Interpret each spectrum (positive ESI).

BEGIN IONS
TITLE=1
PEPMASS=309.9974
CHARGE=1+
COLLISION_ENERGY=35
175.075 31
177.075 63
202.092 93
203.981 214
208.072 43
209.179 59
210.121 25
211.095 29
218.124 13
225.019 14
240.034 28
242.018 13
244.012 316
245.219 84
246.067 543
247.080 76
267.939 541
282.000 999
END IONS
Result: Reads as inorganic or metal-containing ion. This scan alone may not settle the call. Estimated probability 0.78. Elutes at 260 s.

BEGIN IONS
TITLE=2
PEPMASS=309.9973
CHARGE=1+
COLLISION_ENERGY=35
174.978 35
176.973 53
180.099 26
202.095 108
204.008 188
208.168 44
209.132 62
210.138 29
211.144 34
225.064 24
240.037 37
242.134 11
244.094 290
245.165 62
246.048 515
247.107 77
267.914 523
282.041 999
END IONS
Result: Reads as inorganic or metal-containing ion. This scan alone may not settle the call. Estimated probability 0.78. Elutes at 258 s.

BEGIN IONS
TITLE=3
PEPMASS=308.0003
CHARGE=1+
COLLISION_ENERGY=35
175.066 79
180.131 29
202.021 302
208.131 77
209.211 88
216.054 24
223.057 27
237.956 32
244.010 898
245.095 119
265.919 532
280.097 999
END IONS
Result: Reads as inorganic or metal-containing ion. This scan alone may not settle the call. Estimated probability 0.78. Elutes at 261 s.

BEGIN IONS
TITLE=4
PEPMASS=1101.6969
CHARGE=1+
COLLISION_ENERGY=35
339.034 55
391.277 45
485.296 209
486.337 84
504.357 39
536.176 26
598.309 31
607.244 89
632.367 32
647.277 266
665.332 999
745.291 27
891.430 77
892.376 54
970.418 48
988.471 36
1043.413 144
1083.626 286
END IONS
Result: [M+H]+ of C60H92N8O11; a weak lead is Aureobasidin A, CCC(C)C1NC(=O)C2CCCN2C(=O)C(Cc2ccccc2)N(C)C(=O)C(Cc2ccccc2)NC(=O)C(C(C)C)N(C)C(=O)C(C(C)CC)OC(=O)C(C(C)(C)O)N(C)C(=O)C(CC(C)C)NC(=O)C(C(C)C)N(C)C1=O or something close to it. Estimated probability 0.56. Elutes at 257 s.
Chance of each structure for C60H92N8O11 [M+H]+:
  Aureobasidin A, CCC(C)C1NC(=O)C2CCCN2C(=O)C(Cc2ccccc2)N(C)C(=O)C(Cc2ccccc2)NC(=O)C(C(C)C)N(C)C(=O)C(C(C)CC)OC(=O)C(C(C)(C)O)N(C)C(=O)C(CC(C)C)NC(=O)C(C(C)C)N(C)C1=O (56%)
  something else (44%)

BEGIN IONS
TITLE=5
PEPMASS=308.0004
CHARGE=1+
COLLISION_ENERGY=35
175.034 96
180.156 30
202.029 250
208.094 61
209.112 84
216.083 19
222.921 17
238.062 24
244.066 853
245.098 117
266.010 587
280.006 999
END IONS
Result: Reads as inorganic or metal-containing ion. This scan alone may not settle the call. Estimated probability 0.78. Elutes at 266 s.

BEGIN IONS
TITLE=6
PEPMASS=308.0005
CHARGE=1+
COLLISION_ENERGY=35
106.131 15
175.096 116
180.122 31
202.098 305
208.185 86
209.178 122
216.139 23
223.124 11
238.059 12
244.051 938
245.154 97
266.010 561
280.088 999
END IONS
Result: Reads as inorganic or metal-containing ion. This scan alone may not settle the call. Estimated probability 0.78. Elutes at 254 s.

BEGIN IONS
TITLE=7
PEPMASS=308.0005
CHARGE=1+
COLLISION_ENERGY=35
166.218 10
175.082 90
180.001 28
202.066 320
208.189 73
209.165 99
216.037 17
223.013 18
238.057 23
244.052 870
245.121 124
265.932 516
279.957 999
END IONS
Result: Reads as inorganic or metal-containing ion. This scan alone may not settle the call. Estimated probability 0.78. Elutes at 263 s.

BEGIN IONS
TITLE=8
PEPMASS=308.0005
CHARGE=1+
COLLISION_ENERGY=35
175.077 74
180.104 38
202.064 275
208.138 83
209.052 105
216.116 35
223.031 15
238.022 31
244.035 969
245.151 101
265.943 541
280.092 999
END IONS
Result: Reads as inorganic or metal-containing ion. This scan alone may not settle the call. Estimated probability 0.78. Elutes at 253 s.

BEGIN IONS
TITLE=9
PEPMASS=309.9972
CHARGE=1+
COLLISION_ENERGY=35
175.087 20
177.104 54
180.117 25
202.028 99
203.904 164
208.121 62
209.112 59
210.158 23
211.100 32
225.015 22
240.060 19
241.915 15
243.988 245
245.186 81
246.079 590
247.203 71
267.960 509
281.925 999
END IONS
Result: Reads as inorganic or metal-containing ion. This scan alone may not settle the call. Estimated probability 0.78. Elutes at 256 s.

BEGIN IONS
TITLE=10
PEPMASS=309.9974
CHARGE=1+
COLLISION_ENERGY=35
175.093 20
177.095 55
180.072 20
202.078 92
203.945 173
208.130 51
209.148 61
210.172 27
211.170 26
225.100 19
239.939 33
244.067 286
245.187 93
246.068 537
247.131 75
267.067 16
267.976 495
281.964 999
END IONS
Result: Reads as inorganic or metal-containing ion. This scan alone may not settle the call. Estimated probability 0.78. Elutes at 263 s.

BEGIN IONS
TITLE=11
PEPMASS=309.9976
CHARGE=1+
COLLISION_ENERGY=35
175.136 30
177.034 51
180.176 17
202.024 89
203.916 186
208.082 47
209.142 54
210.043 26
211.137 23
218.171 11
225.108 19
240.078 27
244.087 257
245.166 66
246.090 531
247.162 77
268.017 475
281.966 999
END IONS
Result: Reads as inorganic or metal-containing ion. This scan alone may not settle the call. Estimated probability 0.78. Elutes at 250 s.

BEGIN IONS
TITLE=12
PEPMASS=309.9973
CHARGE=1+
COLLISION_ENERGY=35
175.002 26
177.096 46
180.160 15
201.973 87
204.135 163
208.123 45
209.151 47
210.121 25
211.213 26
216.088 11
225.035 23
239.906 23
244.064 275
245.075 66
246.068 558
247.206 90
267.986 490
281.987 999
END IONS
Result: Reads as inorganic or metal-containing ion. This scan alone may not settle the call. Estimated probability 0.78. Elutes at 255 s.

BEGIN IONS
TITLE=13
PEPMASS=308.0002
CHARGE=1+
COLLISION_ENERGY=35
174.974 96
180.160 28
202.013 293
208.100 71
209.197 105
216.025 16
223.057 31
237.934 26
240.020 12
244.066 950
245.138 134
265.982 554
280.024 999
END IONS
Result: Reads as inorganic or metal-containing ion. This scan alone may not settle the call. Estimated probability 0.78. Elutes at 256 s.

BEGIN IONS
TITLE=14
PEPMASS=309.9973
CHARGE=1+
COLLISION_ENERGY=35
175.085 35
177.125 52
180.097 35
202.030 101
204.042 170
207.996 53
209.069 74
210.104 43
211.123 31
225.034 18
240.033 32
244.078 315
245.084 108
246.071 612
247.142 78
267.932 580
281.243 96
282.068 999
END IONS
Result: Reads as inorganic or metal-containing ion. This scan alone may not settle the call. Estimated probability 0.78. Elutes at 262 s.

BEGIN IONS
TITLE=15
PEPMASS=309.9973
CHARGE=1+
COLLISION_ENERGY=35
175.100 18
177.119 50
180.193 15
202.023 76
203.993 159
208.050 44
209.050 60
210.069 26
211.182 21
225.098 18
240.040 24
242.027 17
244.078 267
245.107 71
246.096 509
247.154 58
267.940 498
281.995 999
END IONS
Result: Reads as inorganic or metal-containing ion. This scan alone may not settle the call. Estimated probability 0.78. Elutes at 266 s.

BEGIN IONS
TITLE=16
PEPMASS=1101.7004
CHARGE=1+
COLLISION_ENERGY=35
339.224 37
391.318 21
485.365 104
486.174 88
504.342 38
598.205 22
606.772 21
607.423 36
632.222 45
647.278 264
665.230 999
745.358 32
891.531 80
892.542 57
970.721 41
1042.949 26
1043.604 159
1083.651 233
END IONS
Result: [M+H]+ of C60H92N8O11; a weak lead is Aureobasidin A, CCC(C)C1NC(=O)C2CCCN2C(=O)C(Cc2ccccc2)N(C)C(=O)C(Cc2ccccc2)NC(=O)C(C(C)C)N(C)C(=O)C(C(C)CC)OC(=O)C(C(C)(C)O)N(C)C(=O)C(CC(C)C)NC(=O)C(C(C)C)N(C)C1=O or something close to it. Estimated probability 0.56. Elutes at 249 s.
Chance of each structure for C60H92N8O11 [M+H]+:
  Aureobasidin A, CCC(C)C1NC(=O)C2CCCN2C(=O)C(Cc2ccccc2)N(C)C(=O)C(Cc2ccccc2)NC(=O)C(C(C)C)N(C)C(=O)C(C(C)CC)OC(=O)C(C(C)(C)O)N(C)C(=O)C(CC(C)C)NC(=O)C(C(C)C)N(C)C1=O (56%)
  something else (44%)
Peaks:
  m/z 632.222 C33H34N3O10+
  m/z 665.230 C30H33N8O10+

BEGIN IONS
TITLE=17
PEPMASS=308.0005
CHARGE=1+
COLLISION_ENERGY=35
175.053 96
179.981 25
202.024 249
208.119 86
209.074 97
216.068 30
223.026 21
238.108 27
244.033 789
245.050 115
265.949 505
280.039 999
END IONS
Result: Reads as inorganic or metal-containing ion. This scan alone may not settle the call. Estimated probability 0.78. Elutes at 260 s.

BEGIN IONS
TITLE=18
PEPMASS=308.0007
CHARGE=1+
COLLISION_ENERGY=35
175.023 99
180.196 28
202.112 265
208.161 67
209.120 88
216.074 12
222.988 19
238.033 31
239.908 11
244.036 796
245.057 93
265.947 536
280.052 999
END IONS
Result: Reads as inorganic or metal-containing ion. This scan alone may not settle the call. Estimated probability 0.78. Elutes at 250 s.

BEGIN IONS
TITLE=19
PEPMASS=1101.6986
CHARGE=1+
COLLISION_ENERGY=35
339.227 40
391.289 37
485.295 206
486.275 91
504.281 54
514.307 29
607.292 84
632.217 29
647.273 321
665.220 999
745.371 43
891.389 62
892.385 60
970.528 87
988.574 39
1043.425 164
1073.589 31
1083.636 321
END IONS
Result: [M+H]+ of C60H92N8O11; a weak lead is Aureobasidin A, CCC(C)C1NC(=O)C2CCCN2C(=O)C(Cc2ccccc2)N(C)C(=O)C(Cc2ccccc2)NC(=O)C(C(C)C)N(C)C(=O)C(C(C)CC)OC(=O)C(C(C)(C)O)N(C)C(=O)C(CC(C)C)NC(=O)C(C(C)C)N(C)C1=O or something close to it. Estimated probability 0.56. Elutes at 259 s.
Chance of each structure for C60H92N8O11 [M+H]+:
  Aureobasidin A, CCC(C)C1NC(=O)C2CCCN2C(=O)C(Cc2ccccc2)N(C)C(=O)C(Cc2ccccc2)NC(=O)C(C(C)C)N(C)C(=O)C(C(C)CC)OC(=O)C(C(C)(C)O)N(C)C(=O)C(CC(C)C)NC(=O)C(C(C)C)N(C)C1=O (56%)
  something else (44%)
Peaks:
  m/z 665.220 C31H33N6O11+

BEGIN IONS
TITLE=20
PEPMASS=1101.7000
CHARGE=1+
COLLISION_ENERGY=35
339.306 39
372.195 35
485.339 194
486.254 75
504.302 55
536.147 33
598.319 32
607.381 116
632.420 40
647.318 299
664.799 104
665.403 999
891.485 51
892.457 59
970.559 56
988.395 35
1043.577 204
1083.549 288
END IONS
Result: [M+H]+ of C60H92N8O11; a weak lead is Aureobasidin A, CCC(C)C1NC(=O)C2CCCN2C(=O)C(Cc2ccccc2)N(C)C(=O)C(Cc2ccccc2)NC(=O)C(C(C)C)N(C)C(=O)C(C(C)CC)OC(=O)C(C(C)(C)O)N(C)C(=O)C(CC(C)C)NC(=O)C(C(C)C)N(C)C1=O or something close to it. This scan alone may not settle the call. Estimated probability 0.52. Elutes at 254 s.
Chance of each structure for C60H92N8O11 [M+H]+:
  Aureobasidin A, CCC(C)C1NC(=O)C2CCCN2C(=O)C(Cc2ccccc2)N(C)C(=O)C(Cc2ccccc2)NC(=O)C(C(C)C)N(C)C(=O)C(C(C)CC)OC(=O)C(C(C)(C)O)N(C)C(=O)C(CC(C)C)NC(=O)C(C(C)C)N(C)C1=O (52%)
  CCC(C)C1OC(=O)C(C(C)(C)O)N(C)C(=O)C(CC(C)C)NC(=O)C(C(C)C)N(C)C(=O)C(CC(C)C)NC(=O)C2CCCN2C(=O)C(Cc2ccccc2)N(C)C(=O)C(Cc2ccccc2)NC(=O)C(C(C)C)N(C)C1=O (3%)
  something else (45%)
Peaks:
  m/z 891.485 C47H67N6O11+

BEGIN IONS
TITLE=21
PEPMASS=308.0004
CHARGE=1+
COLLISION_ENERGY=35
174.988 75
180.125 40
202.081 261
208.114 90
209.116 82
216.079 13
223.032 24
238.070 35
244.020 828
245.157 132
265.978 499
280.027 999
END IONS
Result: Reads as inorganic or metal-containing ion. This scan alone may not settle the call. Estimated probability 0.78. Elutes at 258 s.

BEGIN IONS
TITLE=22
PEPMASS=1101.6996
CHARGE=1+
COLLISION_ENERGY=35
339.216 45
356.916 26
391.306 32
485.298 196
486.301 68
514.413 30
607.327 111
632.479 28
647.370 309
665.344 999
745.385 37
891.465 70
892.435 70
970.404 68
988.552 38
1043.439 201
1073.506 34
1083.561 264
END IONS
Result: [M+H]+ of C60H92N8O11; a weak lead is Aureobasidin A, CCC(C)C1NC(=O)C2CCCN2C(=O)C(Cc2ccccc2)N(C)C(=O)C(Cc2ccccc2)NC(=O)C(C(C)C)N(C)C(=O)C(C(C)CC)OC(=O)C(C(C)(C)O)N(C)C(=O)C(CC(C)C)NC(=O)C(C(C)C)N(C)C1=O or something close to it. Estimated probability 0.56. Elutes at 255 s.
Peaks:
  m/z 891.465 C45H63N8O11+

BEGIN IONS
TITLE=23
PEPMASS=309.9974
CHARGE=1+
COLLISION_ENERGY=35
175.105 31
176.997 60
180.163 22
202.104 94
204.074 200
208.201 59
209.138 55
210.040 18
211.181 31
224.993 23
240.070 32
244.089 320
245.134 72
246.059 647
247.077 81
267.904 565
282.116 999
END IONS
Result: Reads as inorganic or metal-containing ion. This scan alone may not settle the call. Estimated probability 0.78. Elutes at 253 s.

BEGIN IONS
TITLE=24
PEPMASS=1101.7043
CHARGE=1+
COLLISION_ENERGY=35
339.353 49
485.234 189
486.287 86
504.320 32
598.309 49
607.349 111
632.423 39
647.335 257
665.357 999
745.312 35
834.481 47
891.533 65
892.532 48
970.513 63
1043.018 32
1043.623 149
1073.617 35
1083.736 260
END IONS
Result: [M+H]+ of C60H92N8O11; a weak lead is Aureobasidin A, CCC(C)C1NC(=O)C2CCCN2C(=O)C(Cc2ccccc2)N(C)C(=O)C(Cc2ccccc2)NC(=O)C(C(C)C)N(C)C(=O)C(C(C)CC)OC(=O)C(C(C)(C)O)N(C)C(=O)C(CC(C)C)NC(=O)C(C(C)C)N(C)C1=O or something close to it. This scan alone may not settle the call. Estimated probability 0.52. Elutes at 252 s.
Chance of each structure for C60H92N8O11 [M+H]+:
  Aureobasidin A, CCC(C)C1NC(=O)C2CCCN2C(=O)C(Cc2ccccc2)N(C)C(=O)C(Cc2ccccc2)NC(=O)C(C(C)C)N(C)C(=O)C(C(C)CC)OC(=O)C(C(C)(C)O)N(C)C(=O)C(CC(C)C)NC(=O)C(C(C)C)N(C)C1=O (52%)
  CCC(C)C1OC(=O)C(C(C)(C)O)N(C)C(=O)C(CC(C)C)NC(=O)C(C(C)C)N(C)C(=O)C(CC(C)C)NC(=O)C2CCCN2C(=O)C(Cc2ccccc2)N(C)C(=O)C(Cc2ccccc2)NC(=O)C(C(C)C)N(C)C1=O (3%)
  something else (45%)
Peaks:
  m/z 1043.623 C56H83N8O11+ loss of C4H10

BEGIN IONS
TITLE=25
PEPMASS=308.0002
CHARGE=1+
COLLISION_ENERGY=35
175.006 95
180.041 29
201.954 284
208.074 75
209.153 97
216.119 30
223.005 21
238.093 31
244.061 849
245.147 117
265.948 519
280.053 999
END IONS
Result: Reads as inorganic or metal-containing ion. This scan alone may not settle the call. Estimated probability 0.78. Elutes at 268 s.

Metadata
Source given for the study: Brassica oleracea var. capitata
Instrument: LTQ-FT (Thermo Fisher Scientific)
Sample metadata: cultivar: YR Tenkuu; tissue: leaf; organism: Brassica oleracea var. capitata
Project: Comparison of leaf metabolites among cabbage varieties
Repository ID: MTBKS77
